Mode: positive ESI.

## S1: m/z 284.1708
(117.0548,100)(C5H9O3+)  (89.0599,25)(C4H9O2+)  (267.1444,23)(C11H23O7+ (loss of NH3))  (133.0861,19)(C6H13O3+)  (161.0809,6)  (239.1494,4)  (87.0443,4)  (207.1231,3)  (103.0392,3)  (131.0706,2)  (103.0753,2)  (121.0860,2)  (223.1165,2)  (267.1175,1)
Tentatively COC(=O)COCCOCCOCCOCCO (C11H22O7, [M+NH4]+). Likely class: Carboxylic acids and derivatives. Eluted at 3.1 min.
Possible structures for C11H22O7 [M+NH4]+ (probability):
  COC(=O)COCCOCCOCCOCCO (0.69)
  something else (0.31)

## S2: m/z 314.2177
(103.0755,100)(C5H11O2+ from *CCOCCOC)  (89.0599,65)(C4H9O2+)  (297.1909,51)(C13H29O7+ (loss of NH3))  (133.0861,49)(C6H13O3+)  (147.1017,27)(C7H15O3+ from *CCOCCOCCOC)  (177.1123,9)  (209.1386,4)  (253.1656,3)  (91.8917,3)  (87.0444,2)  (149.0590,2)
Likely hexaethylene glycol monomethyl ether, COCCOCCOCCOCCOCCOCCO (C13H28O7, [M+NH4]+). Eluted at 3.4 min.
Possible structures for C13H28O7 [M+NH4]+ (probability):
  hexaethylene glycol monomethyl ether, COCCOCCOCCOCCOCCOCCO (0.80)
  something else (0.20)

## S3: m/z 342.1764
(87.0443,100)(C4H7O2+)  (117.0548,66)(C5H9O3+)  (103.0391,16)(C4H7O3+)  (89.0598,7)(C4H9O2+)  (133.0862,5)(C6H13O3+)  (161.0813,4)(C7H13O4+)  (325.1873,4)  (103.0756,4)  (325.1505,3)  (267.1434,3)  (147.0657,1)
Tentatively COC(=O)COCCOCCOCCOCCOCC(=O)O (C13H24O9, [M+NH4]+). Likely class: Carboxylic acids and derivatives. Eluted at 3.8 min.
Possible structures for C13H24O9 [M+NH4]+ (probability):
  COC(=O)COCCOCCOCCOCCOCC(=O)O (0.56)
  something else (0.44)

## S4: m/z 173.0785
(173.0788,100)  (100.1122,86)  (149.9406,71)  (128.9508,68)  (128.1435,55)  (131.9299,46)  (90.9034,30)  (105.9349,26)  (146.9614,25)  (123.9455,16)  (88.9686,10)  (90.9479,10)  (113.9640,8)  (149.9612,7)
Tentative composition C6H14NaO4+. This spectrum alone may not be enough to confirm it. Some main peaks are unassigned, so the spectrum may be mixed. Eluted at 0.7 min.

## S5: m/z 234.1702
(234.1701,100)(C11H24NO4+ (precursor))  (217.1074,17)  (106.0863,16)(C4H12NO2+)  (88.0759,11)(C4H10NO+)  (216.1594,10)(C11H22NO3+ (loss of H2O))  (173.0813,7)  (83.0857,6)(C6H11+)  (155.0704,5)  (111.0442,4)(C6H7O2+)  (210.9509,2)  (199.0964,2)  (111.0803,2)(C7H11O+)  (129.0546,2)  (84.9599,1)
Likely formula C11H23NO4 ([M+H]+, ion C11H24NO4+). Eluted at 0.7 min.

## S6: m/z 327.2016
(89.0598,100)(C4H9O2+)  (133.0860,64)(C6H13O3+)  (98.9843,13)  (80.9481,12)  (327.2027,9)(C14H31O8+ (precursor))  (177.1123,7)(C8H17O4+)  (174.9920,5)  (316.2997,5)  (316.1940,4)  (79.0632,4)  (316.2335,4)  (87.0443,3)  (174.0567,3)  (82.9451,3)
Tentatively heptaethylene glycol, OCCOCCOCCOCCOCCOCCOCCO (C14H30O8, [M+H]+). This ion alone may not settle the call. Eluted at 2.9 min.

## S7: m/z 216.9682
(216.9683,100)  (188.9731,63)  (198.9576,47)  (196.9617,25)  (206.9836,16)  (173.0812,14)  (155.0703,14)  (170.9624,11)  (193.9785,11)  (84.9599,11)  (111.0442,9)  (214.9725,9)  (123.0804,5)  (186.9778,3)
Likely inorganic or metal-containing ion. Eluted at 0.6 min.

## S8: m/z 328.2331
(283.1753,100)(C12H27O7+ (loss of C2H7N))  (89.0598,84)(C4H9O2+)  (133.0860,66)(C6H13O3+)  (177.1122,21)(C8H17O4+)  (195.1229,7)(C8H19O5+)  (328.2329,6)(C14H34NO7+ (precursor))  (103.0391,5)(C4H7O3+)  (239.1490,5)(C10H23O6+ (loss of C4H11NO))  (87.0443,3)  (151.0972,2)  (221.1380,1)
Tentatively CCOCCOCCOCCOCCOCCOCCO (C14H30O7, [M+NH4]+). Likely class: Organooxygen compounds. Eluted at 2.8 min.
Possible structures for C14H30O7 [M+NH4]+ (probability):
  CCOCCOCCOCCOCCOCCOCCO (0.63)
  something else (0.37)

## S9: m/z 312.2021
(87.0443,100)(C4H7O2+)  (89.0599,78)(C4H9O2+)  (133.0860,55)(C6H13O3+)  (312.2023,49)(C13H30NO7+ (precursor))  (131.0705,36)(C6H11O3+)  (175.0968,22)  (103.0754,10)(C5H11O2+)  (209.1378,9)(C9H21O5+)  (177.1123,8)(C8H17O4+)  (295.1778,8)  (107.0704,6)(C4H11O3+)  (207.1224,5)(C9H19O5+)  (219.1233,4)(C10H19O5+ (loss of C3H11NO2))  (283.1747,3)
Likely formula C13H26O7 ([M+NH4]+, ion C13H30NO7+). Eluted at 3.8 min.
Possible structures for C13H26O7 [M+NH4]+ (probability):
  COCCOCCOCCOCCOCCC(=O)OC (0.29)
  OCCOCCOCCOCCOCCOCC1CO1 (0.04)
  COCCOCCOCCOCCOCCOCC=O (0.04)
  something else (0.63)

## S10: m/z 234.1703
(234.1702,100)(C11H24NO4+ (precursor))  (106.0864,17)(C4H12NO2+)  (88.0758,12)(C4H10NO+)  (217.1073,9)  (216.1597,9)(C11H22NO3+ (loss of H2O))  (83.0857,7)(C6H11+)  (173.0811,3)  (155.0706,3)  (111.0805,2)(C7H11O+)  (111.0439,2)(C6H7O2+)  (199.0964,1)  (216.1022,1)  (129.0912,1)  (129.0542,1)
Likely formula C11H23NO4 ([M+H]+, ion C11H24NO4+). Eluted at 1.1 min.

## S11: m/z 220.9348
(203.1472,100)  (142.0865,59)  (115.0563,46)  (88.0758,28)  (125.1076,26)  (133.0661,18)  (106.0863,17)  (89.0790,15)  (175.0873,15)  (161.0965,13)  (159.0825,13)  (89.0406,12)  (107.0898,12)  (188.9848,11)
No confident formula. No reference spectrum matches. Eluted at 0.7 min.

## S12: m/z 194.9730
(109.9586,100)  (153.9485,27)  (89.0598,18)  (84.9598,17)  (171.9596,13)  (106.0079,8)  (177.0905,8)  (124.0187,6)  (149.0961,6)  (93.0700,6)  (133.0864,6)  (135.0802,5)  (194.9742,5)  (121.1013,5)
No confident formula. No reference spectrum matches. Eluted at 0.6 min.

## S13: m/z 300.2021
(89.0599,100)(C4H9O2+ from *CCOCCO)  (133.0860,62)(C6H13O3+ from *CCOCCOCCO)  (283.1754,54)(C12H27O7+ (loss of NH3))  (177.1123,17)  (195.1226,4)(C8H19O5+ from *OCCOCCOCCOCCO)  (239.1491,4)  (107.0705,2)  (87.0442,2)  (151.0966,2)  (221.1382,1)
Likely Hexaethylene glycol, OCCOCCOCCOCCOCCOCCO (C12H26O7, [M+NH4]+). Likely class: Organooxygen compounds. Eluted at 2.5 min.
Possible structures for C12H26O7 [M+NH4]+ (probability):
  Hexaethylene glycol, OCCOCCOCCOCCOCCOCCO (0.74)
  something else (0.26)

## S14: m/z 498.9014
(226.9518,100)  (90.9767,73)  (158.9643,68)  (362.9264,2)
Likely salt cluster ion: C7H3O10F6Na6+. Eluted at 0.6 min.

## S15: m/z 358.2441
(103.0755,100)(C5H11O2+ from *CCOCCOC)  (89.0599,78)(C4H9O2+)  (133.0860,51)(C6H13O3+)  (341.2177,34)(C15H33O8+ (loss of NH3))  (147.1016,32)(C7H15O3+ from *CCOCCOCCOC)  (177.1129,13)(C8H17O4+)  (232.0917,4)  (87.0443,4)(C4H7O2+)  (253.1648,4)  (80.9481,4)  (91.8915,3)  (297.1909,3)  (221.1378,3)  (254.1533,2)
Likely COCCOCCOCCOCCOCCOCCOCCO (C15H32O8, [M+NH4]+). Likely class: Organooxygen compounds. Eluted at 3.8 min.
Possible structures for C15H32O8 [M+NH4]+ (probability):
  COCCOCCOCCOCCOCCOCCOCCO (0.76)
  something else (0.24)

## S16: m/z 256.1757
(89.0598,100)(C4H9O2+ from *CCOCCO)  (239.1491,80)(C10H23O6+ (loss of NH3))  (133.0860,67)(C6H13O3+ from *CCOCCOCCO)  (177.1122,8)(C8H17O4+ from *CCOCCOCCOCCO)  (151.0967,7)(C6H15O4+ from *OCCOCCOCCO)  (195.1232,5)(C8H19O5+ from *OCCOCCOCCOCCO)  (107.0701,1)  (87.0442,1)
Likely pentaethylene glycol, OCCOCCOCCOCCOCCO (C10H22O6, [M+NH4]+). Likely class: Organooxygen compounds. Eluted at 2.2 min.
Possible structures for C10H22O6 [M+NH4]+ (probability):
  pentaethylene glycol, OCCOCCOCCOCCOCCO (0.76)
  something else (0.24)

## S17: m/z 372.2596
(89.0599,100)(C4H9O2+)  (133.0861,91)(C6H13O3+)  (327.2019,84)(C14H31O8+ (loss of C2H7N))  (103.0391,25)(C4H7O3+)  (177.1122,25)(C8H17O4+)  (372.2581,10)(C16H38NO8+ (precursor))  (87.0441,10)(C4H7O2+)  (283.1754,7)(C12H27O7+ (loss of C4H11NO))  (316.3147,7)  (80.9484,4)  (279.1432,4)  (316.2720,4)  (79.0794,4)  (131.0701,4)
Likely formula C16H34O8 ([M+NH4]+, ion C16H38NO8+). Likely class: Organooxygen compounds. Eluted at 3.2 min.
Possible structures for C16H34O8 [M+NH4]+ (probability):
  CCOCCOCCOCCOCCOCCOCCOCCO (0.30)
  CCC(O)COCCOCCOCCOCCOCCOCCO (0.05)
  something else (0.65)

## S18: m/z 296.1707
(103.0391,100)(C4H7O3+)  (89.0599,53)(C4H9O2+)  (87.0442,39)(C4H7O2+)  (279.1440,30)(C12H23O7+ (loss of NH3))  (131.0706,29)(C6H11O3+)  (175.0967,18)(C8H15O4+)  (296.1721,16)(C12H26NO7+ (precursor))  (177.1125,15)(C8H17O4+)  (133.0860,14)(C6H13O3+)  (147.0654,13)(C6H11O4+)  (191.0916,11)(C8H15O5+)  (269.1595,11)(C11H25O7+ (loss of HCN))  (251.1497,10)(C11H23O6+ (loss of CH3NO))  (103.0754,7)(C5H11O2+)
Tentatively 1,4,7,10,13,16-hexaoxacyclooctadecan-2-one, O=C1COCCOCCOCCOCCOCCO1 (C12H22O7, [M+NH4]+). Eluted at 3.6 min.
Possible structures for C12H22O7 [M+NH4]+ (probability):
  1,4,7,10,13,16-hexaoxacyclooctadecan-2-one, O=C1COCCOCCOCCOCCOCCO1 (0.66)
  something else (0.34)

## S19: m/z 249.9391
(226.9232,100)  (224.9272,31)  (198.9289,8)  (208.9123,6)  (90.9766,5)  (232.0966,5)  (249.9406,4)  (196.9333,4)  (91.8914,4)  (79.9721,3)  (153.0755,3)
Likely inorganic or metal-containing ion. Eluted at 0.6 min.

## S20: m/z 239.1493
(89.0598,100)(C4H9O2+)  (133.0860,46)(C6H13O3+)  (239.1494,12)(C10H23O6+ (precursor))  (179.1064,4)  (123.0804,3)  (195.1225,3)  (177.1119,3)  (119.0853,3)  (151.0969,2)  (137.0965,2)  (87.0442,2)  (221.1164,2)  (163.0761,2)  (165.0916,1)
Tentatively pentaethylene glycol, OCCOCCOCCOCCOCCO (C10H22O6, [M+H]+). Likely class: Organooxygen compounds. Eluted at 1.9 min.
Possible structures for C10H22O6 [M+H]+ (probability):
  pentaethylene glycol, OCCOCCOCCOCCOCCO (0.59)
  something else (0.41)

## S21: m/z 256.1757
(89.0599,100)(C4H9O2+)  (239.1492,83)(C10H23O6+ (loss of NH3))  (133.0861,70)(C6H13O3+)  (177.1125,8)(C8H17O4+ (loss of C2H9NO2))  (151.0967,6)(C6H15O4+)  (195.1231,5)(C8H19O5+ (loss of C2H7NO))  (87.0442,1)  (107.0703,1)
Likely pentaethylene glycol, OCCOCCOCCOCCOCCO or a close isomer (C10H22O6, [M+NH4]+). Likely class: Organooxygen compounds. Eluted at 0.7 min.
Possible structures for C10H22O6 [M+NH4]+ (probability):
  pentaethylene glycol, OCCOCCOCCOCCOCCO (0.46)
  something else (0.54)

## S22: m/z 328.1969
(117.0547,100)(C5H9O3+)  (89.0598,27)(C4H9O2+ from *CCOCCO)  (133.0860,17)(C6H13O3+ from *CCOCCOCCO)  (311.1708,17)(C13H27O8+ (loss of NH3))  (161.0811,8)(C7H13O4+)  (177.1125,4)(C8H17O4+ from *CCOCCOCCOCCO)  (103.0391,3)  (87.0441,3)  (283.1748,2)  (316.2872,2)  (131.0702,2)  (316.3217,2)  (223.1161,1)  (79.0771,1)
Likely COC(=O)COCCOCCOCCOCCOCCO (C13H26O8, [M+NH4]+). Eluted at 3.5 min.
Possible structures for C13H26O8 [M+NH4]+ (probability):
  COC(=O)COCCOCCOCCOCCOCCO (0.73)
  something else (0.27)

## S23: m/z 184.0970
(184.0968,100)(C9H14NO3+ (precursor))  (156.1021,83)(C8H14NO2+ (loss of CO))  (124.0757,26)(C7H10NO+ (loss of C2H4O2))  (113.1075,16)  (84.9600,16)  (96.0809,14)(C6H10N+ (loss of C3H4O3))  (116.0705,10)(C5H10NO2+ (loss of C4H4O))  (98.0964,9)(C6H12N+ (loss of C3H2O3))  (139.1228,7)  (141.1388,7)  (114.9645,7)  (113.9634,6)  (152.0708,6)(C8H10NO2+ (loss of CH4O))  (79.0666,4)
Likely formula C9H13NO3 ([M+H]+, ion C9H14NO3+). Eluted at 3.5 min.

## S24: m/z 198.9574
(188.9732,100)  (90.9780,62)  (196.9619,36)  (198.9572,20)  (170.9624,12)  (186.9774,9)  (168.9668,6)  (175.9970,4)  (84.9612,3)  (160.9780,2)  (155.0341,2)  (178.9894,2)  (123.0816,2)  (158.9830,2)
Likely inorganic or metal-containing ion. Eluted at 0.6 min.

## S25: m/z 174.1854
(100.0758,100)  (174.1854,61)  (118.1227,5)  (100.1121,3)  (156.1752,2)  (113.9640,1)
Ion formula C10H24NO+; adduct and structure open. Eluted at 0.7 min.

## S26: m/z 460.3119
(89.0599,100)(C4H9O2+)  (133.0861,80)(C6H13O3+)  (103.0391,64)(C4H7O3+)  (415.2541,37)(C18H39O10+ (loss of C2H7N))  (177.1128,22)(C8H17O4+)  (87.0442,12)(C4H7O2+)  (460.3127,11)(C20H46NO10+ (precursor))  (147.0653,6)(C6H11O4+)  (91.8921,5)  (131.0708,5)(C6H11O3+)  (80.9480,4)  (221.1392,4)  (327.2012,4)  (235.1179,4)
Tentatively PEG-10EO, CCOCCOCCOCCOCCOCCOCCOCCOCCOCCO (C20H42O10, [M+NH4]+). Likely class: Organooxygen compounds. Eluted at 3.7 min.
Possible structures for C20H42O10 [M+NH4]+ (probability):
  PEG-10EO, CCOCCOCCOCCOCCOCCOCCOCCOCCOCCO (0.52)
  something else (0.48)

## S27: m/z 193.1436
(117.0911,100)(C6H13O2+ (loss of C3H8O2))  (87.0441,17)(C4H7O2+)  (107.9600,14)  (133.1008,10)  (147.1167,10)  (147.0809,10)  (151.0755,9)  (151.0633,8)  (99.0808,8)(C6H11O+ (loss of C3H10O3))  (123.0803,7)(C8H11O+ (loss of CH10O3))  (151.1118,7)  (81.0699,7)(C6H9+)  (151.0875,7)
Likely formula C9H20O4 ([M+H]+, ion C9H21O4+). Likely class: Organooxygen compounds. Eluted at 3.2 min.

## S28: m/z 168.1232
(89.0598,100)(C4H9O2+ from *CCOCCO)  (151.0967,53)(C6H15O4+ (loss of NH3))  (133.0860,12)(C6H13O3+ (loss of H2O + NH3))  (107.0704,5)(C4H11O3+ from *OCCOCCO)  (126.0551,2)  (84.9599,2)
Likely Triethylene glycol, OCCOCCOCCO (C6H14O4, [M+NH4]+). Likely class: Organooxygen compounds. Eluted at 1.0 min.
Possible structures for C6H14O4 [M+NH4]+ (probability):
  Triethylene glycol, OCCOCCOCCO (0.81)
  something else (0.19)

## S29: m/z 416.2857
(89.0598,100)(C4H9O2+)  (133.0860,79)(C6H13O3+)  (371.2278,60)(C16H35O9+ (loss of C2H7N))  (103.0391,39)(C4H7O3+)  (177.1124,33)(C8H17O4+)  (416.2872,11)(C18H42NO9+ (precursor))  (87.0442,11)(C4H7O2+)  (147.0654,9)(C6H11O4+)  (283.1756,7)(C12H27O7+)  (131.0705,6)(C6H11O3+)  (103.0753,5)(C5H11O2+)  (221.1391,5)(C10H21O5+)  (80.9481,4)  (129.0549,4)(C6H9O3+)
Likely formula C18H38O9 ([M+NH4]+, ion C18H42NO9+). Likely class: Organooxygen compounds. Eluted at 3.5 min.
Possible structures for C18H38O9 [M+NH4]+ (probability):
  3,6,9,12,15,18,21,24-octaoxahexacosan-1-ol, CCOCCOCCOCCOCCOCCOCCOCCOCCO (0.41)
  something else (0.59)

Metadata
Organism: Pseudo-nitzschia cuspidata
Instrument: Q Exactive
Method: Q Exactive
Treatment: jasmonic acid
Dataset: 220420 PcuspJA EnvMetabOrbi
MassIVE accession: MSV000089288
